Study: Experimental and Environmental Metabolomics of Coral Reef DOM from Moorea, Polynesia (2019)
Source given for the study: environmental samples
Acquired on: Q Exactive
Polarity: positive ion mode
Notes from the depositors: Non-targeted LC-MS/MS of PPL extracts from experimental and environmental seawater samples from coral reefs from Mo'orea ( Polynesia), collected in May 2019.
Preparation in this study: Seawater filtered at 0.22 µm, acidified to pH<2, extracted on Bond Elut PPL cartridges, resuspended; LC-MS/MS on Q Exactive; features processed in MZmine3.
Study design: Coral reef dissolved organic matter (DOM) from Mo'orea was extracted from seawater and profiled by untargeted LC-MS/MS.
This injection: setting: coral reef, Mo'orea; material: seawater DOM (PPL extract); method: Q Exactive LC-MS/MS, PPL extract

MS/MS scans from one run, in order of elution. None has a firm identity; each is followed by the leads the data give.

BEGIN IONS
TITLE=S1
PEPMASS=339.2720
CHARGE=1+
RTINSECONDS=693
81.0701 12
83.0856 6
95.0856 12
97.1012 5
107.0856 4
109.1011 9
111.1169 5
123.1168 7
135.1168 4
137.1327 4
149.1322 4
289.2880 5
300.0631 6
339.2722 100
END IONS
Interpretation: Ranked ion formulas (unconfirmed): C21H39OS+ 0.78. If C21H39OS+: main product ions: 149.1322 C11H17+, 137.1327 C10H17+, 135.1168 C10H15+, 123.1168 C9H15+, 111.1169 C8H15+, 109.1011 C8H13+, 107.0856 C8H11+, 97.1012 C7H13+, 95.0856 C7H11+, 83.0856 C6H11+, 81.0701 C6H9+. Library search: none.

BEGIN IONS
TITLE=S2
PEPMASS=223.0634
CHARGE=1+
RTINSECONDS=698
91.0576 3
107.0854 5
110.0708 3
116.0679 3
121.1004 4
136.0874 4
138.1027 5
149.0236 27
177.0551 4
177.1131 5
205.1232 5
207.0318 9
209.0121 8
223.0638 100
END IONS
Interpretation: Small ions: 136.0874 C7H10N3+, 107.0854 C8H11+. No formula scored well. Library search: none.

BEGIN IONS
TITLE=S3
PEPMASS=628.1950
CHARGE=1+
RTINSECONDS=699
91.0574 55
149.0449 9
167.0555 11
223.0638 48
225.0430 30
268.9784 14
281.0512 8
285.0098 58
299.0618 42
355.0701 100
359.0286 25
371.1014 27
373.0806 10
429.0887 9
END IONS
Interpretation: Likely siloxane background ion.

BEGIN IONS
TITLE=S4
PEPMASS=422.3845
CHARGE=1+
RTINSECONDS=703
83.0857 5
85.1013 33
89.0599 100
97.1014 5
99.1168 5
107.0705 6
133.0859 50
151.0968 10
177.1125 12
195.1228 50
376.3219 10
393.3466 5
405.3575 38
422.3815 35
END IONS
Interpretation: Tentatively 2-[2-[2-(2-pentadecoxyethoxy)ethoxy]ethoxy]ethanol, CCCCCCCCCCCCCCCOCCOCCOCCOCCO or a related isomer (C23H48O5, [M+NH4]+). Class: Organooxygen compounds.
Structure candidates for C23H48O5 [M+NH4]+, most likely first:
- 2-[2-[2-(2-pentadecoxyethoxy)ethoxy]ethoxy]ethanol, CCCCCCCCCCCCCCCOCCOCCOCCOCCO: 55%
- other: 45%
Fragment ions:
- 83.0857 C6H11+
- 85.1013 C6H13+
- 97.1014 C7H13+
- 99.1168 C7H15+
- 107.0705 C4H11O3+
- 151.0968 C6H15O4+
- 195.1228 C8H19O5+
- 405.3575 C23H49O5+ loss of NH3
- 422.3815 C23H52NO5+ precursor

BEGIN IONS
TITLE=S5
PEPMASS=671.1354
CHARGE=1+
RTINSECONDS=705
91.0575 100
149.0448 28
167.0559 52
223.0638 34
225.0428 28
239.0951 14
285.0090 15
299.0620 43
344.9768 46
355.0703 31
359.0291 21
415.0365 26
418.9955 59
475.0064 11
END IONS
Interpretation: Likely siloxane background ion.

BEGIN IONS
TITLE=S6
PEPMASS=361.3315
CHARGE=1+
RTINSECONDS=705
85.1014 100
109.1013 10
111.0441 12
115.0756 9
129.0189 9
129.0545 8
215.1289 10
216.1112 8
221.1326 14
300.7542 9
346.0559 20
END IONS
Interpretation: Ion formula probably C21H45O4+.
Structure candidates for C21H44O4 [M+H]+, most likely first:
- 1-octadecoxypropane-1,2,3-triol, CCCCCCCCCCCCCCCCCCOC(O)C(O)CO: 10%
- other: 90%
Fragment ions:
- 85.1014 C6H13+
- 109.1013 C8H13+
- 115.0756 C6H11O2+

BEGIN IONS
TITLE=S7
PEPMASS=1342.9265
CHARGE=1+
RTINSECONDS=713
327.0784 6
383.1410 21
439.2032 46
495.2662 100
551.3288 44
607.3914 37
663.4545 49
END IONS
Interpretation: Likely Tris(2,4-di-tert-butylphenyl)phosphate, CC(C)(C)c1ccc(OP(=O)(Oc2ccc(C(C)(C)C)cc2C(C)(C)C)Oc2ccc(C(C)(C)C)cc2C(C)(C)C)c(C(C)(C)C)c1 (C42H63O4P, [2M+NH4]+). Another ion of the same compound would help confirm this.
Fragment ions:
- 327.0784 C18H16O4P+
- 383.1410 C22H24O4P+
- 439.2032 C26H32O4P+
- 495.2662 C30H40O4P+

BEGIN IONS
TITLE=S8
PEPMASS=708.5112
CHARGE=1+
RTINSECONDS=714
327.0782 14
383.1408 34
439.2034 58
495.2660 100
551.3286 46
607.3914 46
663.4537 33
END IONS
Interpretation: Precursor loses C2H7N to 663.4537. Ranked ion formulas (unconfirmed): C44H71NO4P+ 0.09. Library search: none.

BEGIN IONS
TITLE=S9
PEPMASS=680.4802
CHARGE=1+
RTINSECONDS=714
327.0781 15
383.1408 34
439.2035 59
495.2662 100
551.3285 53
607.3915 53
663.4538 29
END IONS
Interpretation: Likely Tris(2,4-di-tert-butylphenyl)phosphate, CC(C)(C)c1ccc(OP(=O)(Oc2ccc(C(C)(C)C)cc2C(C)(C)C)Oc2ccc(C(C)(C)C)cc2C(C)(C)C)c(C(C)(C)C)c1 (C42H63O4P, [M+NH4]+). Class: Organic phosphoric acids and derivatives.
Structure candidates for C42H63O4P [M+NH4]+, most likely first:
- Tris(2,4-di-tert-butylphenyl)phosphate, CC(C)(C)c1ccc(OP(=O)(Oc2ccc(C(C)(C)C)cc2C(C)(C)C)Oc2ccc(C(C)(C)C)cc2C(C)(C)C)c(C(C)(C)C)c1: 84%
- other: 16%
Fragment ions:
- 327.0781 C18H16O4P+
- 383.1408 C22H24O4P+
- 439.2035 C26H32O4P+
- 495.2662 C30H40O4P+ loss of C12H27N
- 551.3285 C34H48O4P+ loss of C8H19N
- 607.3915 C38H56O4P+ loss of C4H11N
- 663.4538 C42H64O4P+ loss of NH3

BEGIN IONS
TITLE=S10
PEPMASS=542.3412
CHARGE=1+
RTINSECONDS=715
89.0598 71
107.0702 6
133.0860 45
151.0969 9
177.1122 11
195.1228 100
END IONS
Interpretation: Small ions: 151.0969 C6H15O4+, 133.0860 C6H13O3+, 107.0702 C4H11O3+, 89.0598 C4H9O2+. Commonly read as 133.0860 (polyethylene glycol unit), 89.0598 (polyethylene glycol unit), though other structures fit. No formula scored well. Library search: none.

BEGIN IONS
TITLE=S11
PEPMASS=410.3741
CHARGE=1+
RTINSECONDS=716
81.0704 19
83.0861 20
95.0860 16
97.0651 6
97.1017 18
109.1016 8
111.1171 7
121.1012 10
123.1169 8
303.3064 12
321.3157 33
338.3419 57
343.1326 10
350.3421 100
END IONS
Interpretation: Ion C24H48N3O2+, likely [M+H]+ of C24H47N3O2; structure open.
Fragment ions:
- 81.0704 C6H9+
- 83.0861 C6H11+
- 95.0860 C7H11+
- 97.0651 C6H9O+
- 97.1017 C7H13+
- 109.1016 C8H13+
- 111.1171 C8H15+
- 121.1012 C9H13+
- 123.1169 C9H15+
- 321.3157 C22H41O+ loss of C2H7N3O
- 338.3419 C22H44NO+ loss of C2H4N2O
- 350.3421 C23H44NO+ loss of CH4N2O

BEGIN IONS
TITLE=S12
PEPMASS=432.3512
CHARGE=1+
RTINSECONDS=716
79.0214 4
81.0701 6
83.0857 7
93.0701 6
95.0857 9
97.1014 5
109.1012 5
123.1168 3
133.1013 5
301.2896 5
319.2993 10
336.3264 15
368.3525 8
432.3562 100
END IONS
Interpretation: Ranked ion formulas (unconfirmed): C24H50NO3S+ 0.78. The first would be C24H49NO3S as [M+H]+. If C24H50NO3S+: fragments: 368.3525 C23H46NO2+, 336.3264 C22H42NO+, 319.2993 C22H39O+, 301.2896 C22H37+, 133.1013 C10H13+, 123.1168 C9H15+, 109.1012 C8H13+, 97.1014 C7H13+, 95.0857 C7H11+, 93.0701 C7H9+, 83.0857 C6H11+, 81.0701 C6H9+, 79.0214 C2H7OS+. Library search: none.

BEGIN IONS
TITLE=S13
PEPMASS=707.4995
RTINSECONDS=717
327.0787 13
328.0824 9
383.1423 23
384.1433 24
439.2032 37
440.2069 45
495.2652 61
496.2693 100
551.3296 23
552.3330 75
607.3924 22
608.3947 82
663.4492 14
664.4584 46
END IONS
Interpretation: Ranked ion formulas (unconfirmed): C43H67N2O6+ 0.39. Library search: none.

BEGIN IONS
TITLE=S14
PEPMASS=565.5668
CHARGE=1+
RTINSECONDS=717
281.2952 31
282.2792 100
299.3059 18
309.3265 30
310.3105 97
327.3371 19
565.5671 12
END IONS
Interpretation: Likely N-[2-(hexadecanoylamino)ethyl]octadecanamide, CCCCCCCCCCCCCCCCCC(=O)NCCNC(=O)CCCCCCCCCCCCCCC or a close isomer (C36H72N2O2, [M+H]+). Class: Fatty Acyls.
Structure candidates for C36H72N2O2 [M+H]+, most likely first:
- N-[2-(hexadecanoylamino)ethyl]octadecanamide, CCCCCCCCCCCCCCCCCC(=O)NCCNC(=O)CCCCCCCCCCCCCCC: 73%
- other: 27%
Fragment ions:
- 281.2952 C18H37N2+
- 282.2792 C18H36NO+
- 299.3059 C18H39N2O+
- 309.3265 C20H41N2+
- 310.3105 C20H40NO+
- 327.3371 C20H43N2O+
- 565.5671 C36H73N2O2+ precursor

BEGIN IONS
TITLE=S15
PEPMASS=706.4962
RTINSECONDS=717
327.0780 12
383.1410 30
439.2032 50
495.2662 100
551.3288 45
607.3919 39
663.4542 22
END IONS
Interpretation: Ranked ion formulas (unconfirmed): C44H69NO4P+ 0.16. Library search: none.

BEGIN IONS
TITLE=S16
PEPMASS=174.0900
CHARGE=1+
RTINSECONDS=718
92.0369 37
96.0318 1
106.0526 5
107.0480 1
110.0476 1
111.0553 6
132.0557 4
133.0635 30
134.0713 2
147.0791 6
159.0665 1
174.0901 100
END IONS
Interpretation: Precursor loses HCN to 147.0791. Small ions: 134.0713 C7H8N3+, 132.0557 C7H6N3+. No formula scored well. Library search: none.

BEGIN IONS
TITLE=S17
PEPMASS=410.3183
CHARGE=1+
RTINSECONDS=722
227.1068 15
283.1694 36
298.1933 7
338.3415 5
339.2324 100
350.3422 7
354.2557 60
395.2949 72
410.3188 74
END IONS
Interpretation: Precursor loses C4H8 to 354.2557. Ranked ion formulas (unconfirmed): C24H45NO2P+ 0.13. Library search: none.

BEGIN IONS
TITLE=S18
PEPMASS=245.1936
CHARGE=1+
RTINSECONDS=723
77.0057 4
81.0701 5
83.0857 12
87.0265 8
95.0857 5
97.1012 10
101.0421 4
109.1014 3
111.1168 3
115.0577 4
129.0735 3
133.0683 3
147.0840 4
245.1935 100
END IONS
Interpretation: Ion C14H29OS+, likely [M+H]+ of C14H28OS; structure open.
Fragment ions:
- 77.0057 C2H5OS+ loss of C12H24
- 81.0701 C6H9+ loss of C8H20OS
- 83.0857 C6H11+ loss of C8H18OS
- 87.0265 C4H7S+ loss of C10H22O
- 95.0857 C7H11+ loss of C7H18OS
- 97.1012 C7H13+ loss of C7H16OS
- 101.0421 C5H9S+ loss of C9H20O
- 109.1014 C8H13+ loss of C6H16OS
- 111.1168 C8H15+ loss of C6H14OS
- 115.0577 C6H11S+ loss of C8H18O
- 129.0735 C7H13S+ loss of C7H16O
- 133.0683 C6H13OS+ loss of C8H16
- 147.0840 C7H15OS+ loss of C7H14
- 245.1935 C14H29OS+ precursor

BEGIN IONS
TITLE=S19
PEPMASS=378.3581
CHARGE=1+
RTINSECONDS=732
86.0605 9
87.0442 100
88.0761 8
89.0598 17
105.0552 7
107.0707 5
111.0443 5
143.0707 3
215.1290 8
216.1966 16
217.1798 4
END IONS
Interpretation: Small ions: 107.0707 C4H11O3+, 105.0552 C4H9O3+, 89.0598 C4H9O2+, 88.0761 C4H10NO+, 87.0442 C4H7O2+, 86.0605 C4H8NO+. Commonly read as 89.0598 (polyethylene glycol unit), though other structures fit. No formula scored well. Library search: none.

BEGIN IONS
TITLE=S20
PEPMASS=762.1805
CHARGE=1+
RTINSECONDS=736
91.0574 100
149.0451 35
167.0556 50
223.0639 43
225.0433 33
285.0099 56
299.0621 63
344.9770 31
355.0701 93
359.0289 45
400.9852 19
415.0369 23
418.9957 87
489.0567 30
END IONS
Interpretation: Likely siloxane background ion.

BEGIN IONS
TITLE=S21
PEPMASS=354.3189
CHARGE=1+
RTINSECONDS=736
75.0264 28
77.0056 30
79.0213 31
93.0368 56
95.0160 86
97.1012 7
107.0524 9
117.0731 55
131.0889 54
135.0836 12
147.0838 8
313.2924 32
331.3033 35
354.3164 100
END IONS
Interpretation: Small ions: 97.1012 C7H13+. No formula scored well. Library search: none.

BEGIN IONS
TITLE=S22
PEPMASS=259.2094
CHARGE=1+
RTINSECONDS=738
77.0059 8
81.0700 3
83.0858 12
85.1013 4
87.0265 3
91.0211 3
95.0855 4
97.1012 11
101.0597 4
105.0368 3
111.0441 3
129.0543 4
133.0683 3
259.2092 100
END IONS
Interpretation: Ion C15H31OS+, likely [M+H]+ of C15H30OS; structure open.
Fragment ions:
- 77.0059 C2H5OS+ loss of C13H26
- 81.0700 C6H9+ loss of C9H22OS
- 83.0858 C6H11+ loss of C9H20OS
- 85.1013 C6H13+ loss of C9H18OS
- 87.0265 C4H7S+ loss of C11H24O
- 91.0211 C3H7OS+ loss of C12H24
- 95.0855 C7H11+ loss of C8H20OS
- 97.1012 C7H13+ loss of C8H18OS
- 105.0368 C4H9OS+ loss of C11H22
- 133.0683 C6H13OS+ loss of C9H18
- 259.2092 C15H31OS+ precursor

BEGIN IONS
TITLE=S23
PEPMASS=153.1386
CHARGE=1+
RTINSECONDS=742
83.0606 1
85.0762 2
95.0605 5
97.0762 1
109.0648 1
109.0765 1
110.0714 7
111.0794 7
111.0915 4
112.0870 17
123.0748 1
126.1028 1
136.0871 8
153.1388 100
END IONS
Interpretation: Ion formula C9H17N2+; adduct and structure open. This scan alone may not settle the call.

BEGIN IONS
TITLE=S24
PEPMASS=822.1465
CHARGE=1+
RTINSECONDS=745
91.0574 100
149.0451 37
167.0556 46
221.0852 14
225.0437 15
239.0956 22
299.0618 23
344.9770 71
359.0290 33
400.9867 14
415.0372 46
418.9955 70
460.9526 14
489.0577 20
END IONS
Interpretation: Likely siloxane background ion. This scan alone may not settle the call.

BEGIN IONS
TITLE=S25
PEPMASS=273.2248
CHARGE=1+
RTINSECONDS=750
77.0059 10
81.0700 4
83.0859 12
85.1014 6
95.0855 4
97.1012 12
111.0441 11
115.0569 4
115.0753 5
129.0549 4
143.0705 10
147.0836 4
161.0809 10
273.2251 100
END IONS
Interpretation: Ion C16H33OS+, likely [M+H]+ of C16H32OS; structure open. This scan alone may not settle the call.
Fragment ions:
- 77.0059 C2H5OS+ loss of C14H28
- 81.0700 C6H9+ loss of C10H24OS
- 83.0859 C6H11+ loss of C10H22OS
- 85.1014 C6H13+ loss of C10H20OS
- 95.0855 C7H11+ loss of C9H22OS
- 97.1012 C7H13+ loss of C9H20OS
- 115.0569 C6H11S+ loss of C10H22O
- 147.0836 C7H15OS+ loss of C9H18
- 273.2251 C16H33OS+ precursor

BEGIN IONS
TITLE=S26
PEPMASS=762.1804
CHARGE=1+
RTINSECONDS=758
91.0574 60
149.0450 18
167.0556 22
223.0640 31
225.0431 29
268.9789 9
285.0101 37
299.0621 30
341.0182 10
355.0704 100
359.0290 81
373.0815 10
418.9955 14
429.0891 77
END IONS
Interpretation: Likely siloxane background ion.

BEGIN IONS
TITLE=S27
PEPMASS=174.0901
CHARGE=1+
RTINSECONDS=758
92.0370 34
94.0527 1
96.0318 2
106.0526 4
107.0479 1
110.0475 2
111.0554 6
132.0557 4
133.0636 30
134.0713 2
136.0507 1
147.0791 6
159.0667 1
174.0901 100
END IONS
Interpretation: Precursor loses HCN to 147.0791. Small ions: 134.0713 C7H8N3+, 132.0557 C7H6N3+. No formula scored well. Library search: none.

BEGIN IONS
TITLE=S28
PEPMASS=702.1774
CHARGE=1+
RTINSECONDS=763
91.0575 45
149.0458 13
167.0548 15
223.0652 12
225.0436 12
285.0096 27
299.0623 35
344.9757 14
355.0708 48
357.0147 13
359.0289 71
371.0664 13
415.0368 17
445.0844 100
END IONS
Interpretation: Likely siloxane background ion.

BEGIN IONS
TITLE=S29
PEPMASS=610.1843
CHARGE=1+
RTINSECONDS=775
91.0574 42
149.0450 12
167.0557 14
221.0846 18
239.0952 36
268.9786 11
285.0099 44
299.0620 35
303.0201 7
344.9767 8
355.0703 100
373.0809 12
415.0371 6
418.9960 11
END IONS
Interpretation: Likely siloxane background ion.
